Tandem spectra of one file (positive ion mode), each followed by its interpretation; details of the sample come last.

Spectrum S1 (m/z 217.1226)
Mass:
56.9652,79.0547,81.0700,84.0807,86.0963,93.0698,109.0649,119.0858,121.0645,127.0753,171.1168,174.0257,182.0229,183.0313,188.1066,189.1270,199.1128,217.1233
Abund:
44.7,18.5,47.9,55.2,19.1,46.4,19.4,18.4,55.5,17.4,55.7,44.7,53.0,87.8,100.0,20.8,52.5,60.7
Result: Neutral losses: H2O to 199.1128, CO to 189.1270, CH2O2 to 171.1168. Small ions: 171.1168 C13H15+, 84.0807 C5H10N+, 81.0700 C6H9+. Often a marker: 84.0807 (lysine or pipecolate immonium); isomers are possible. No formula scored well. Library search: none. Retention 163 s.

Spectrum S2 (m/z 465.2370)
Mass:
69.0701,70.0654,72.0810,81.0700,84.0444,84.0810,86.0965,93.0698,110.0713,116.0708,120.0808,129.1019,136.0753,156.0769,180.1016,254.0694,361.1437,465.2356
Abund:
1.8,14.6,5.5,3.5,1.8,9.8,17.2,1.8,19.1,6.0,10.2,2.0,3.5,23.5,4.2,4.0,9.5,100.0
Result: Small ions: 120.0808 C8H10N+, 86.0965 C5H12N+, 70.0654 C4H8N+. Often a marker: 120.0808 (phenylalanine immonium), 86.0965 (leucine or isoleucine immonium), 70.0654 (proline immonium); isomers are possible. No formula scored well. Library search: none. Retention 166 s.

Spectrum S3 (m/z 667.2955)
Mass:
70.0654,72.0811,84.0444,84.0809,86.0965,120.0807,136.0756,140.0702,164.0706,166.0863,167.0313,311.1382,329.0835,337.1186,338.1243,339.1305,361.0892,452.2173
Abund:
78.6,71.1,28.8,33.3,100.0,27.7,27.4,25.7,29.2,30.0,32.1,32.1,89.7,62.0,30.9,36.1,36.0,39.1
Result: Ion formula probably C34H43N4O10+. A better scan would help confirm this. Confidence 0.73. Retention 164 s.
Candidates for C34H42N4O10 [M+H]+, with the chance of each: Cc1c(C=O)[nH]c(Cc2[nH]c3c(c2C)C(=O)C(C(=O)O)C3c2[nH]c(CC3NC(=O)C(C(O)CO)C3C)c(C)c2CCC(=O)O)c1CCO (in silico) (7%) | COC(=O)C1C(=O)C2=C(C)C(CC3NC(=O)C(C)=C3CCO)=NC2C1c1[nH]c(CC2NC(=O)C(C(O)CO)=C2C)c(C)c1CCC(=O)O (3%) | something else (90%)

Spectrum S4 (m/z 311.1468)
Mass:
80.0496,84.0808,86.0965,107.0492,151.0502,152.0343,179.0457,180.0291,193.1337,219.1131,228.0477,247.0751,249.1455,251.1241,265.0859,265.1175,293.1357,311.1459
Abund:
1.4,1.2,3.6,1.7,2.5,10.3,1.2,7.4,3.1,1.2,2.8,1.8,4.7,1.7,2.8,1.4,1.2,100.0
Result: Neutral losses: H2O to 293.1357. Small ions: 86.0965 C5H12N+, 84.0808 C5H10N+, 80.0496 C5H6N+. Often a marker: 86.0965 (leucine or isoleucine immonium); isomers are possible. No formula scored well. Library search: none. Retention 162 s.

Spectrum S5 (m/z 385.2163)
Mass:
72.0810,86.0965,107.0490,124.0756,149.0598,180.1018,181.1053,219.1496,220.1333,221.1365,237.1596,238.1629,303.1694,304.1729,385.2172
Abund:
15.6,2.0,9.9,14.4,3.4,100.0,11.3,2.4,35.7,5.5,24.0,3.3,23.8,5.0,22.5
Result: Small ions: 72.0810 C4H10N+. Tentative formulas, best first: C19H33N2O4S+ (score 0.12, explains 96%). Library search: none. Retention 161 s.

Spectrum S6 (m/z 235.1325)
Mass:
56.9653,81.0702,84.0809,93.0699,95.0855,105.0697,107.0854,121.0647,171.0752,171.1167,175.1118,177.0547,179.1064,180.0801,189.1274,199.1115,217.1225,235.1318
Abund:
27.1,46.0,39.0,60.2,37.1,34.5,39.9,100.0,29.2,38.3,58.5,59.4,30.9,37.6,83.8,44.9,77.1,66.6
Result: Neutral losses: H2O to 217.1225, 2 H2O to 199.1115, CH2O2 to 189.1274, C2H4O2 to 175.1118. Small ions: 107.0854 C8H11+, 93.0699 C7H9+, 81.0702 C6H9+. No formula scored well. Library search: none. Retention 162 s.

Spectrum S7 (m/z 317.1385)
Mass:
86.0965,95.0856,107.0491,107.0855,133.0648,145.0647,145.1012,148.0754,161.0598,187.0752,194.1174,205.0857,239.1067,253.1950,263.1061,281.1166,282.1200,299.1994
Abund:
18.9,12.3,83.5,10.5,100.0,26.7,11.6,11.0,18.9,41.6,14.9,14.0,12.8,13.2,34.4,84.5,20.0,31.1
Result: Neutral losses: 2 H2O to 281.1166, 3 H2O to 263.1061. Small ions: 145.1012 C11H13+, 95.0856 C7H11+, 86.0965 C5H12N+. Often a marker: 86.0965 (leucine or isoleucine immonium); isomers are possible. No formula scored well. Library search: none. Retention 163 s.

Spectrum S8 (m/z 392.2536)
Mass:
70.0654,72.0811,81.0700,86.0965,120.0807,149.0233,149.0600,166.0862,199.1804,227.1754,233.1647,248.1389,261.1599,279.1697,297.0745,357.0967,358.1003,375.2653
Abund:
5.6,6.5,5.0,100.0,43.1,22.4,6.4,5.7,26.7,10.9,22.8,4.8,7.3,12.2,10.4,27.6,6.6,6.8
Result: Tentatively Leu-Phe-Ile, CCC(C)C(NC(=O)C(Cc1ccccc1)NC(=O)C(N)CC(C)C)C(=O)O or a related isomer (C21H33N3O4, [M+H]+). Confidence 0.52. Retention 166 s.
Candidates for C21H33N3O4 [M+H]+, with the chance of each: Ile-Phe-Ile, CCC(C)C(N)C(=O)NC(Cc1ccccc1)C(=O)NC(C(=O)O)C(C)CC (9%) | Leu-Phe-Ile, CCC(C)C(NC(=O)C(Cc1ccccc1)NC(=O)C(N)CC(C)C)C(=O)O (7%) | Leu-Phe-Leu, CC(C)CC(N)C(=O)NC(Cc1ccccc1)C(=O)NC(CC(C)C)C(=O)O (5%) | Ile-Phe-Leu, CCC(C)C(N)C(=O)NC(Cc1ccccc1)C(=O)NC(CC(C)C)C(=O)O (3%) | something else (76%)

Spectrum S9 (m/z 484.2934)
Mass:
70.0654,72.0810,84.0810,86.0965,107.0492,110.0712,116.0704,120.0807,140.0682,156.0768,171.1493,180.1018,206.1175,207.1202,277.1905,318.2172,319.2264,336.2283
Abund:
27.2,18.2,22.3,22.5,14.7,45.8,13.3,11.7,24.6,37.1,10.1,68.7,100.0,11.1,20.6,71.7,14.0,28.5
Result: Small ions: 86.0965 C5H12N+, 84.0810 C5H10N+, 70.0654 C4H8N+. Often a marker: 86.0965 (leucine or isoleucine immonium), 84.0810 (lysine or pipecolate immonium), 70.0654 (proline immonium); isomers are possible. No formula scored well. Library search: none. Retention 166 s.

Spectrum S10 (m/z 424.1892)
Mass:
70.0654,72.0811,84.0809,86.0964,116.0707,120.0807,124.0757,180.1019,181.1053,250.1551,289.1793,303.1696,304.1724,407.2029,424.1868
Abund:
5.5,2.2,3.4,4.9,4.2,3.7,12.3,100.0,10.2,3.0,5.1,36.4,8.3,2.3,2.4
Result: Small ions: 70.0654 C4H8N+. Tentative formulas, best first: C20H30N3O5S+ (score 0.13, explains 97%). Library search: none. Retention 161 s.

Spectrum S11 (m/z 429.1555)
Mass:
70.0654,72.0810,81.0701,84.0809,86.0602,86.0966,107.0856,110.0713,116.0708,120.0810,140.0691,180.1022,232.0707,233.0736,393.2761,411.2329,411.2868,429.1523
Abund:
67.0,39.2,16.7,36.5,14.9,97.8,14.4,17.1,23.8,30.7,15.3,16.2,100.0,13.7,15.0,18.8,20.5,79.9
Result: Small ions: 86.0966 C5H12N+, 72.0810 C4H10N+, 70.0654 C4H8N+. Often a marker: 86.0966 (leucine or isoleucine immonium), 70.0654 (proline immonium); isomers are possible. Tentative formulas, best first: C24H21N4O4+ (score 0.09, explains 84%). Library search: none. Retention 165 s.

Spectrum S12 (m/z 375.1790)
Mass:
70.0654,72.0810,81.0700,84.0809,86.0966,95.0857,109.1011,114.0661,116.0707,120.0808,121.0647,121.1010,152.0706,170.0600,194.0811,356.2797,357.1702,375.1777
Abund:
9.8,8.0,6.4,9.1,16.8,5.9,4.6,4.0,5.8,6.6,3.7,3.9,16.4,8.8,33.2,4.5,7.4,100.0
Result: Neutral losses: H2O to 357.1702. Small ions: 86.0966 C5H12N+, 84.0809 C5H10N+, 70.0654 C4H8N+. Often a marker: 86.0966 (leucine or isoleucine immonium), 84.0809 (lysine or pipecolate immonium), 70.0654 (proline immonium); isomers are possible. No formula scored well. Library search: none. Retention 164 s.

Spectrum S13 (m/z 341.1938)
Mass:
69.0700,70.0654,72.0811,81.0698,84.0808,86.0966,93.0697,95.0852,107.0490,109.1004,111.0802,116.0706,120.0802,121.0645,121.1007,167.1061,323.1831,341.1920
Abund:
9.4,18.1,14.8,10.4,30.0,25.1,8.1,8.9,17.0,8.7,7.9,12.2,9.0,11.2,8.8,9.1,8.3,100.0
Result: Neutral losses: H2O to 323.1831. Small ions: 86.0966 C5H12N+, 84.0808 C5H10N+, 70.0654 C4H8N+. Often a marker: 86.0966 (leucine or isoleucine immonium), 84.0808 (lysine or pipecolate immonium), 70.0654 (proline immonium); isomers are possible. No formula scored well. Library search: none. Retention 162 s.

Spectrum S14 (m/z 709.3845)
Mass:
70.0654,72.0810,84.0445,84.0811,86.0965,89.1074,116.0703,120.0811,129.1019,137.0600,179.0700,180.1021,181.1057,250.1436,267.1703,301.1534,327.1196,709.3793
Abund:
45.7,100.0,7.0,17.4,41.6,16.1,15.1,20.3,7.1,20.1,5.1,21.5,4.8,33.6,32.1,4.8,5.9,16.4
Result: Small ions: 86.0965 C5H12N+, 72.0810 C4H10N+, 70.0654 C4H8N+. Often a marker: 86.0965 (leucine or isoleucine immonium), 70.0654 (proline immonium); isomers are possible. No formula scored well. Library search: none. Retention 165 s.

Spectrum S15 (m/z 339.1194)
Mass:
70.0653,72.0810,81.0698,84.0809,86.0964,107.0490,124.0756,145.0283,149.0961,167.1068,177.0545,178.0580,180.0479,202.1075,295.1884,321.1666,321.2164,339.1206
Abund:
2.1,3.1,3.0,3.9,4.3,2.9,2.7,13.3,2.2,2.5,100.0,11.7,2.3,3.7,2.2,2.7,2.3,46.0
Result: C18H20NaO5+; most likely C18H20O5 as [M+Na]+. No structure assigned. This ion alone may not settle the call. Confidence 0.71. Retention 163 s.

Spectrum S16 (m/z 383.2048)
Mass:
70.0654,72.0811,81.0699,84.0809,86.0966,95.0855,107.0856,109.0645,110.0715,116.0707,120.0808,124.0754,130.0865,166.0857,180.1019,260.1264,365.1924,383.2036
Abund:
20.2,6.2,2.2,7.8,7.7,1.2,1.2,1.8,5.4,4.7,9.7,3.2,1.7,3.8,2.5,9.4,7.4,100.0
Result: Small ions: 120.0808 C8H10N+, 84.0809 C5H10N+, 70.0654 C4H8N+. Often a marker: 120.0808 (phenylalanine immonium), 84.0809 (lysine or pipecolate immonium), 70.0654 (proline immonium); isomers are possible. Tentative formulas, best first: C14H32N4O6P+ (score 0.41, explains 100%). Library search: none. Retention 164 s.

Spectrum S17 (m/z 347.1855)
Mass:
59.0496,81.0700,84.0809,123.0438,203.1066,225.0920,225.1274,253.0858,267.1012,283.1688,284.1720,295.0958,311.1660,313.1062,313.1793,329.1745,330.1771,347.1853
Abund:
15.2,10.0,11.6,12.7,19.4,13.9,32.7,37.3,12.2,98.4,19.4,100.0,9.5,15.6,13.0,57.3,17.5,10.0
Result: Neutral losses: H2O to 329.1745, CH2O2 + H2O to 283.1688. Small ions: 84.0809 C5H10N+, 81.0700 C6H9+, 59.0496 C3H7O+. No formula scored well. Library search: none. Retention 167 s.

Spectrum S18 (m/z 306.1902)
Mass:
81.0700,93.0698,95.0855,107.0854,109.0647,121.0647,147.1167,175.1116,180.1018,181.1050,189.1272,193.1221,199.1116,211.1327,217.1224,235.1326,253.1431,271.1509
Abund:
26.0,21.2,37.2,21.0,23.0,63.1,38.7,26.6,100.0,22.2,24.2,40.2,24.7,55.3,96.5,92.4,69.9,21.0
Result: C14H28NO6+; most likely C14H24O6 as [M+NH4]+. No structure assigned. Confidence 0.99. Retention 162 s.
Candidates for C14H24O6 [M+NH4]+, with the chance of each: 3,10-dihydroxy-4,9-dimethyldodec-6-enedioic acid, CC(CC=CCC(C)C(O)CC(=O)O)C(O)CC(=O)O (29%) | something else (71%)

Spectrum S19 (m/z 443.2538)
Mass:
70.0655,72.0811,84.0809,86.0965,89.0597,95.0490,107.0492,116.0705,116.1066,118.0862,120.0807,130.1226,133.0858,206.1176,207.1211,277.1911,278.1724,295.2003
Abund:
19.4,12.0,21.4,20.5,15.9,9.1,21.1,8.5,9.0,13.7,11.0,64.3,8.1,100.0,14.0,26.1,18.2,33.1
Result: C25H35N2O5+; most likely C25H34N2O5 as [M+H]+. No structure assigned. A better scan would help confirm this. Confidence 0.74. Retention 166 s.
Candidates for C25H34N2O5 [M+H]+, with the chance of each: O=C(CCc1ccc(O)cc1)NCCCN(CCCCO)C(=O)CCc1ccc(O)cc1 (in silico) (13%) | something else (87%)

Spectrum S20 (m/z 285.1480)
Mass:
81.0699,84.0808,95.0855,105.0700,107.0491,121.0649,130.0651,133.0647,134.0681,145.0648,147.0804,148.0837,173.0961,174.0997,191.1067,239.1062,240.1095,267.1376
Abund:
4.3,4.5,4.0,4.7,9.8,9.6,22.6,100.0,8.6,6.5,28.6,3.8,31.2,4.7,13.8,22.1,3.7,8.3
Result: Neutral losses: C2H6O to 239.1062. C18H21O3+; most likely C18H20O3 as [M+H]+. No structure assigned. Confidence 0.84. Retention 160 s.
Candidates, with the chance of each: CC1c2cc(CCCO)ccc2OC1c1ccc(O)cc1 as [M+H]+ (7%) | Enterodiol, OCC(Cc1cccc(O)c1)C(CO)Cc1cccc(O)c1 as [M+H-H2O]+ (5%) | something else (88%)

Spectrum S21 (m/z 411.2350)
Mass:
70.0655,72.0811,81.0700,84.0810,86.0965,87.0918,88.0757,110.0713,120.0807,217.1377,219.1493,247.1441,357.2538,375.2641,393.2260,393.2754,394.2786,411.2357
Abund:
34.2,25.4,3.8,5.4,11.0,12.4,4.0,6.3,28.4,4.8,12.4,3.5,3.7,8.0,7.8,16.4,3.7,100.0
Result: Neutral losses: H2O to 393.2260. Small ions: 120.0807 C8H10N+, 72.0811 C4H10N+, 70.0655 C4H8N+. Often a marker: 120.0807 (phenylalanine immonium), 70.0655 (proline immonium); isomers are possible. Tentative formulas, best first: C18H31N6O5+ (score 0.12, explains 75%). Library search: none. Retention 164 s.

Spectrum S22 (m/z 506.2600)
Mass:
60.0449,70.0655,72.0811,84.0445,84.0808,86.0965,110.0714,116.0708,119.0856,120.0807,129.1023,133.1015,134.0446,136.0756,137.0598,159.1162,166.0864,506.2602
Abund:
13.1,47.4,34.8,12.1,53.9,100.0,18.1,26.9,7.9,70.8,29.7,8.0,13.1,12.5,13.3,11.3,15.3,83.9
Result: Ion formula probably C27H37N3NaO5+. This ion alone may not settle the call. Confidence 0.50. Retention 168 s.

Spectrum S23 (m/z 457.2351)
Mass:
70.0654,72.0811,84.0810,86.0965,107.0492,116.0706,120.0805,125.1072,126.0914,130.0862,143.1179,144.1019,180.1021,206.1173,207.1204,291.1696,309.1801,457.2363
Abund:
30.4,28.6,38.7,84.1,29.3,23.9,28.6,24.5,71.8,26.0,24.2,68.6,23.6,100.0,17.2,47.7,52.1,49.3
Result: Ion formula probably C25H33N2O6+. Confidence 0.50. Retention 166 s.
Candidates for C25H32N2O6 [M+H]+, with the chance of each: O=C(O)CCCN(CCCNC(=O)CCc1ccc(O)cc1)C(=O)CCc1ccc(O)cc1 (in silico) (12%) | something else (88%)

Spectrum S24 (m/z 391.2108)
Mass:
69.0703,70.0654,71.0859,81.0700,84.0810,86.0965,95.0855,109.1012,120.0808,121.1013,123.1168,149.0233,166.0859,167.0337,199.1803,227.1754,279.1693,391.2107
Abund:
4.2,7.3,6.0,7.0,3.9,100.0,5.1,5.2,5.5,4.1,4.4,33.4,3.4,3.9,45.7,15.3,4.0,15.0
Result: Small ions: 86.0965 C5H12N+, 81.0700 C6H9+, 70.0654 C4H8N+. Often a marker: 86.0965 (leucine or isoleucine immonium); isomers are possible. No formula scored well. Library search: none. Retention 161 s.

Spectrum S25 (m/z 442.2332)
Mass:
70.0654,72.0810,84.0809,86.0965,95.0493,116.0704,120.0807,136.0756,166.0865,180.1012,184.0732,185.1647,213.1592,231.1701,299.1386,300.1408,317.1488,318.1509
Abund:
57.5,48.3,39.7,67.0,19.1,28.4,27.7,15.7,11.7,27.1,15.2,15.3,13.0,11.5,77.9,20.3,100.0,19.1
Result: Ion formula probably C24H32N3O5+. A better scan would help confirm this. Confidence 0.60. Retention 161 s.
Candidates for C24H31N3O5 [M+H]+, with the chance of each: Tyr-Phe-Leu, CC(C)CC(NC(=O)C(Cc1ccccc1)NC(=O)C(N)Cc1ccc(O)cc1)C(=O)O (5%) | Phe-Tyr-Leu, CC(C)CC(NC(=O)C(Cc1ccc(O)cc1)NC(=O)C(N)Cc1ccccc1)C(=O)O (4%) | Phe-Tyr-Ile, CCC(C)C(NC(=O)C(Cc1ccc(O)cc1)NC(=O)C(N)Cc1ccccc1)C(=O)O (3%) | something else (88%)

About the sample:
Organism: Mus musculus
Acquired on: Q Exactive
Preparation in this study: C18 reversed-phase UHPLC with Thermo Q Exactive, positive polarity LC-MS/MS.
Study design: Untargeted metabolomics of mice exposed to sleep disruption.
Strain: C57BL/6N
Method: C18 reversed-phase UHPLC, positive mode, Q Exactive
Treatment: sleep disruption (group not specified)
Data set: ONR MouseStudy
MassIVE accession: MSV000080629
